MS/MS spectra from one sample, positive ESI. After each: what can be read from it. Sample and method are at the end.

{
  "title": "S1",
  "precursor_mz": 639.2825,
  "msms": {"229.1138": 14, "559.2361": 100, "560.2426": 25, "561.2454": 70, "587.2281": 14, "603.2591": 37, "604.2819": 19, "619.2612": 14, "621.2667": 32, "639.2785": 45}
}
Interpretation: Ion formula probably C36H39N4O7+. This scan alone may not settle the call. Observed at 492 s.

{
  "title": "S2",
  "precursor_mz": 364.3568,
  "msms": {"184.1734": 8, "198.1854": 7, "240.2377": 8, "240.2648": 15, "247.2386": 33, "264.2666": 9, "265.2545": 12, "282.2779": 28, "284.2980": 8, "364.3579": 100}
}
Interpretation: Ion formula probably C24H46NO+. This scan alone may not settle the call. Observed at 553 s.

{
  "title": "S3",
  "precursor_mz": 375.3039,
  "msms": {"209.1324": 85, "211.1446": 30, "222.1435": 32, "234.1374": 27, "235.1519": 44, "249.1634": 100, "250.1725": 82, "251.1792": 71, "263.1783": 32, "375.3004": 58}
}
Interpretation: Ranked ion formulas (unconfirmed): C28H39+ (50% of fragment height). Assuming C28H39+: peaks explained: 263.1783 C20H23+, 251.1792 C19H23+, 249.1634 C19H21+, 209.1324 C16H17+. Observed at 525 s.

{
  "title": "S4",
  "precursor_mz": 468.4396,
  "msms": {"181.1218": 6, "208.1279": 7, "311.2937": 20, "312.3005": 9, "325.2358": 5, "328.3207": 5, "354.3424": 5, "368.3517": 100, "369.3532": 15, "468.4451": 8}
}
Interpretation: Ion formula C29H58NO3+; adduct and structure open. This scan alone may not settle the call. Observed at 489 s.

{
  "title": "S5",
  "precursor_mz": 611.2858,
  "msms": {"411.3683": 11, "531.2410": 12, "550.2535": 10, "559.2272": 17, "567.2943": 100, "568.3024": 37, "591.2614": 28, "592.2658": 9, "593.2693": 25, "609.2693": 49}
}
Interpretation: Losses from the precursor: CO2 to 567.2943. Ion formula probably C35H39N4O6+. Observed at 498 s.

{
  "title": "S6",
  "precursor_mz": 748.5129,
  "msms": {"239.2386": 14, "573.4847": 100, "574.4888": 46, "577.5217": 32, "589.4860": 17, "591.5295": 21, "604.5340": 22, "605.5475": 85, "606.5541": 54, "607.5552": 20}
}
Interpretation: Ion formula probably C39H75NO10P+. This scan alone may not settle the call. Observed at 539 s.

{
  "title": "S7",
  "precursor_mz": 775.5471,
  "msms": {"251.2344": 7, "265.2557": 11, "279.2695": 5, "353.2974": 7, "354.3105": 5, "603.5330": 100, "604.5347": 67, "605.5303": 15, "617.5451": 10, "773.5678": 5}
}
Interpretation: Ion formula probably C42H80O10P+. Observed at 515 s.

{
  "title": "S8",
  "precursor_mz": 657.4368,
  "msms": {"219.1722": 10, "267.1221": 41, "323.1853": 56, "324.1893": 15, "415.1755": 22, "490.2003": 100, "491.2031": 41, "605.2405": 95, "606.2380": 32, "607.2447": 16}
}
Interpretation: Main product ions: 415.1755 C23H27O7+, 323.1853 C18H27O5+, 267.1221 C14H19O5+. Ion formula C39H61O8+; adduct and structure open. Much of the strong signal is not assigned to this ion. Observed at 494 s.

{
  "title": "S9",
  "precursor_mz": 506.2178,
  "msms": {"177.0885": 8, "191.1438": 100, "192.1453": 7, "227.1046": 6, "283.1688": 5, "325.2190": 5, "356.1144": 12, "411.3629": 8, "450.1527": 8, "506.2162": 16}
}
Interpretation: Ion formula probably C30H36NO2S2+. Observed at 517 s.

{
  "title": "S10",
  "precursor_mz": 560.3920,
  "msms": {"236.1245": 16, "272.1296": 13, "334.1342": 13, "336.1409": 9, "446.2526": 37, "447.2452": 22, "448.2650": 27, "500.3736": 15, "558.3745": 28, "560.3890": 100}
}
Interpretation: Ion formula probably C31H55NNaO6+. This scan alone may not settle the call. Observed at 552 s.

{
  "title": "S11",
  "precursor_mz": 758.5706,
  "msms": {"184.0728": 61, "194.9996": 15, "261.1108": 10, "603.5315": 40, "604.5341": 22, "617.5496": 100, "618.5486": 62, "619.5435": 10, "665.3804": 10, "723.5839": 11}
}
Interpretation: Losses from the precursor: C2H8NO4P to 617.5496. Fragments: 619.5435 C36H76O5P+, 617.5496 C40H73O4+, 603.5315 C39H71O4+, 184.0728 C5H15NO4P+. Ion formula probably C42H81NO8P+. Likely class: Glycerophospholipids. Observed at 484 s.

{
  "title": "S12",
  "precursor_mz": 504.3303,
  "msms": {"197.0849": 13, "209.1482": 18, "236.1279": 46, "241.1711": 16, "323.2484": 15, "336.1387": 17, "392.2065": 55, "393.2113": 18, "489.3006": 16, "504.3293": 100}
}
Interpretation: Ion formula probably C27H47NNaO6+. This scan alone may not settle the call. Observed at 498 s.

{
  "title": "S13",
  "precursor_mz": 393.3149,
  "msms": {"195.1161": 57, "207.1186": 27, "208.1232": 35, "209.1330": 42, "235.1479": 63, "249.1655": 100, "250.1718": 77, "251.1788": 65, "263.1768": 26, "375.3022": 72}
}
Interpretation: Ion formula probably C28H41O+. This scan alone may not settle the call. Observed at 527 s.

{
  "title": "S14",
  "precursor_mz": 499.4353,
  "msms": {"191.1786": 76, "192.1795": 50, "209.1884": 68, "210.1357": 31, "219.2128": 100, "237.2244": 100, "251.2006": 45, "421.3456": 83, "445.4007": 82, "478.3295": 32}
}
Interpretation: Fragments: 251.2006 C16H27O2+, 191.1786 C14H23+. Ion formula probably C30H59O5+. Observed at 548 s.

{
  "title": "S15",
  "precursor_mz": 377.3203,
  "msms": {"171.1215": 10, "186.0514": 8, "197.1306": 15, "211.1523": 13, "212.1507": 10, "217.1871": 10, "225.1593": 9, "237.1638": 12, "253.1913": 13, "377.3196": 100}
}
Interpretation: Ion formula probably C28H41+. This scan alone may not settle the call. Observed at 535 s.

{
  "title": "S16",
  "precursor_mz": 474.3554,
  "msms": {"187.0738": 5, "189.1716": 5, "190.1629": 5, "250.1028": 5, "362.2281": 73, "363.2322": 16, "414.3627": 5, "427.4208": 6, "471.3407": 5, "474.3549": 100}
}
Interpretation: Ion formula probably C29H48NO4+. This scan alone may not settle the call. Observed at 558 s.

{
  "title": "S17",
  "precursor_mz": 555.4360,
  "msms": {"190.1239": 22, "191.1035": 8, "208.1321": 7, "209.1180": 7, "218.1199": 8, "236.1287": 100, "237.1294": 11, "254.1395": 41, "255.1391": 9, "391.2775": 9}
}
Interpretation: Ion formula probably C31H59N2O6+. This ion alone may not settle the call. Observed at 557 s.

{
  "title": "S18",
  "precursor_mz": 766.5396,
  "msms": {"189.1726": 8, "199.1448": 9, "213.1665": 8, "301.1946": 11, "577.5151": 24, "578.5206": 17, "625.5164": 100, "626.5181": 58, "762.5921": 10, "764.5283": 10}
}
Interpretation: Ion formula C43H77NO8P+; adduct and structure open. Observed at 522 s.

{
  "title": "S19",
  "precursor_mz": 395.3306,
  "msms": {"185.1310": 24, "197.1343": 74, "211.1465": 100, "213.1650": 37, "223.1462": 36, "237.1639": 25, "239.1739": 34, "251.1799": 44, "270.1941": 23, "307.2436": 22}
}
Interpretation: Main product ions: 251.1799 C19H23+, 237.1639 C18H21+. Ion formula probably C28H43O+. Observed at 535 s.

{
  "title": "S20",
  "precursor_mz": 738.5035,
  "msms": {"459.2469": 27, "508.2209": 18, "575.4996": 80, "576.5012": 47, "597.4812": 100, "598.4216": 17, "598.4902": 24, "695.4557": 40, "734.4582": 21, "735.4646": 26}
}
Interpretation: Fragments: 598.4902 C33H70NNaO4P+, 575.4996 C35H68NaO4+, 459.2469 C21H41NaO7P+. Ion formula probably C39H74NNaO8P+. Observed at 487 s.

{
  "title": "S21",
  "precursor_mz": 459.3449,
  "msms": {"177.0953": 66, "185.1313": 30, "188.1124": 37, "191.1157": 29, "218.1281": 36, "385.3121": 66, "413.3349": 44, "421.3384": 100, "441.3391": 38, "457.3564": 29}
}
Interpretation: Ion formula probably C29H47O4+. This scan alone may not settle the call. Observed at 486 s.

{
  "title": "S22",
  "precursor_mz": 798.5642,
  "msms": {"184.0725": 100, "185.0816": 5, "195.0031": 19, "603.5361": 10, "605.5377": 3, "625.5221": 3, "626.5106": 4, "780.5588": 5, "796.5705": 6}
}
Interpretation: Fragment formulas: 603.5361 C39H71O4+, 185.0816 C9H13O4+, 184.0725 C5H15NO4P+. Ion C44H81NO9P+, likely [M+H]+ of C44H80NO9P; structure open. Likely class: Glycerophospholipids. Observed at 531 s.

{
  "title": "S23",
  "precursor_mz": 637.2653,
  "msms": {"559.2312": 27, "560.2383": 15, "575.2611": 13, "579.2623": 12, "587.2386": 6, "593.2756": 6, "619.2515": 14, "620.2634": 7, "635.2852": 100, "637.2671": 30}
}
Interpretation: Peaks explained: 579.2623 C34H35N4O5+, 560.2383 C31H34N3O7+. Ion formula probably C36H37N4O7+. Observed at 486 s.

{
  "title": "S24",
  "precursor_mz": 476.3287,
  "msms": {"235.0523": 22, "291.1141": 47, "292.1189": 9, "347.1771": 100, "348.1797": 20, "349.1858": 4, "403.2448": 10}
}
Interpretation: Fragment formulas: 347.1771 C20H28O3P+, 291.1141 C16H20O3P+, 235.0523 C12H12O3P+. Tentatively bis(2,4-ditert-butylphenyl) hydrogen phosphite, CC(C)(C)c1ccc(OP(O)Oc2ccc(C(C)(C)C)cc2C(C)(C)C)c(C(C)(C)C)c1 (C28H43O3P, [M+NH4]+). Likely class: Benzene and substituted derivatives. Observed at 567 s.
Candidates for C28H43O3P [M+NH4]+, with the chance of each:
- bis(2,4-ditert-butylphenyl) hydrogen phosphite, CC(C)(C)c1ccc(OP(O)Oc2ccc(C(C)(C)C)cc2C(C)(C)C)c(C(C)(C)C)c1, p=0.57
- other, p=0.43

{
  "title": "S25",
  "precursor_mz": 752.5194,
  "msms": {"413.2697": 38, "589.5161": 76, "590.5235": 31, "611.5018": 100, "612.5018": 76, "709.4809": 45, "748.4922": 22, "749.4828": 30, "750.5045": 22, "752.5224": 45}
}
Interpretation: Losses from the precursor: C2H8NO4P to 611.5018. Ion formula probably C40H76NNaO8P+. Observed at 562 s.

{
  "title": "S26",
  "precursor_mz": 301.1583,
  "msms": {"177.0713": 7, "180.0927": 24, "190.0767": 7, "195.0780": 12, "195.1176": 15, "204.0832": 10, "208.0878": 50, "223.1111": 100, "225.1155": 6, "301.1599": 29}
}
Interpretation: Losses from the precursor: C6H6 to 223.1111. Assigned ions: 223.1111 C16H15O+, 195.1176 C15H15+. Ion C22H21O+, likely [M+H]+ of C22H20O; structure open. Observed at 491 s.

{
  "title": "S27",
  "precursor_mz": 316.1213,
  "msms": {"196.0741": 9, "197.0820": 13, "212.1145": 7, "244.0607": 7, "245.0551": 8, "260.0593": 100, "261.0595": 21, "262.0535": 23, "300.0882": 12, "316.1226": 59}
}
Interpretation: Losses from the precursor: C4H8 to 260.0593. [M+H]+ of C17H18ClN3O, probably Bumetrizole, Cc1cc(-n2nc3ccc(Cl)cc3n2)c(O)c(C(C)(C)C)c1. Likely class: Azoles. This scan alone may not settle the call. Observed at 544 s.
Candidates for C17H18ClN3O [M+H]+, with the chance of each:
- Bumetrizole, Cc1cc(-n2nc3ccc(Cl)cc3n2)c(O)c(C(C)(C)C)c1, p=0.81
- other, p=0.19

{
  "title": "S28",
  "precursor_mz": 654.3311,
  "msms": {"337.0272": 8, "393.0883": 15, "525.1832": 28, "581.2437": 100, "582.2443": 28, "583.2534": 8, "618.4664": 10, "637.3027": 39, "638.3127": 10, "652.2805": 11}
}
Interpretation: Losses from the precursor: NH3 to 637.3027. Ion formula probably C33H54NO8P2+. The call may need more than this one scan. Observed at 501 s.
Candidates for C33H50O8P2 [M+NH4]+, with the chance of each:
- CC(C)(C)c1ccc(OP2(=O)OCC3(CO2)COP(=O)(Oc2ccc(C(C)(C)C)cc2C(C)(C)C)OC3)c(C(C)(C)C)c1, p=0.34
- other, p=0.66

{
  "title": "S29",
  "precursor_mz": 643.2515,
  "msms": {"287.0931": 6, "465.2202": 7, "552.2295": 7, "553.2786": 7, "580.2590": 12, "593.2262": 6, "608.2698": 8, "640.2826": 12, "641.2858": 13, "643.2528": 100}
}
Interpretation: Ion formula probably C36H36N4NaO6+. This ion alone may not settle the call. Observed at 504 s.

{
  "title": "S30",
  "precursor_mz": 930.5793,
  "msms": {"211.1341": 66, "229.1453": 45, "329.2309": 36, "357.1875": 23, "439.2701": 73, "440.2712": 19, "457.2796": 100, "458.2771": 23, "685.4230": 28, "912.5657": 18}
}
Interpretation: Fragment formulas: 912.5657 C48H82NO15+, 457.2796 C24H41O8+, 439.2701 C24H39O7+, 329.2309 C18H33O5+. Ion formula probably C48H84NO16+. Observed at 521 s.

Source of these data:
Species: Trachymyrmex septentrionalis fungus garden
Instrument: maXis
Material: fungus garden
Method: C18 reversed phase, ESI, maXis Q-TOF
Extract: dichloromethane/methanol
Title: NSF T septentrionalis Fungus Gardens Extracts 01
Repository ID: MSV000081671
